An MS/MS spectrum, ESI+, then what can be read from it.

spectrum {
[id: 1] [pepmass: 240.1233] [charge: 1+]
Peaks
240.123 : 100 precursor
184.864 : 6
140.070 : 65 C7H10NO2+ (loss of C5H8O2)
126.004 : 7
101.060 : 11 C5H9O2+ (loss of C7H9NO2)
56.056 : 6
55.055 : 12 C4H7+ (loss of C8H11NO4)
}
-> Ion formula probably C12H18NO4+. Retention 62 s.

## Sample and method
Sample origin: Mus musculus
MS platform: Q Exactive
Strain: C57BL/6N
Social defeat: SD
Method: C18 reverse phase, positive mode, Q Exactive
Material: feces
Treatment: vehicle (borate-buffered saline)
Latitude and longitude as deposited: 40.10 N, 107.25 W
Time: day -1
Setting: chronic disruption of rhythms
Dataset: ONR Primary - Stool
Repository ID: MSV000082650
